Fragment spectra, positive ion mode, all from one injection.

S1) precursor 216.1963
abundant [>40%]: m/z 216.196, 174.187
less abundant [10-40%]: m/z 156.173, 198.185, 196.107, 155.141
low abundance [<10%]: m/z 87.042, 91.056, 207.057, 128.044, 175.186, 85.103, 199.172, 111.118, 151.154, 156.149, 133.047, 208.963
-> Ion formula C12H26NO2+; adduct and structure open. A better scan would help confirm this. Elutes at 3.6 min.

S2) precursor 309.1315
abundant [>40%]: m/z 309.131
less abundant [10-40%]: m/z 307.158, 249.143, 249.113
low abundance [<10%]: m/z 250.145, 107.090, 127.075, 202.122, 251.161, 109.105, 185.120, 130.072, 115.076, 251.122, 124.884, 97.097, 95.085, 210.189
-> Best ion formula, uncertain: C14H22NaO6+. A better scan would help confirm this. Elutes at 3.6 min.

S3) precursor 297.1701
abundant [>40%]: m/z 237.150 [C14H21O3+], 177.129 [C12H17O+]
less abundant [10-40%]: m/z 295.154, 235.128, 121.102, 238.156, 159.119, 117.071, 107.087, 93.070 [C7H9+]
low abundance [<10%]: m/z 135.079, 135.114, 133.098, 161.140, 137.137, 257.243, 297.170 [C16H25O5+ (precursor)], 79.054 [C6H7+]
-> C16H25O5+; most likely C16H24O5 as [M+H]+. No structure assigned. Confidence 0.84. Elutes at 3.6 min.
Structure candidates for C16H24O5 [M+H]+, most likely first: COC(=O)C=CCCCCC1C(C=O)CCC1OC(C)=O, p=0.14 | CC(=O)OC1CCC23OC2C(O)CC(C)C3(C)C1C(C)=O, p=0.08 | methyl 7-(2-acetyloxy-5-formylcyclopentyl)hept-6-enoate, COC(=O)CCCCC=CC1C(C=O)CCC1OC(C)=O, p=0.06 | CC(=O)OCC1(COC(C)=O)CC(C)C2C(=O)CCCC21, p=0.03 | other, p=0.69

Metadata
MS platform: maXis
Run type: blank
Method: RP C18 LC-MS/MS positive, maXis qTOF
Study: AMG 500 antibiotics 09222016
Keywords: Fecal, American Gut, antibiotic
Accession: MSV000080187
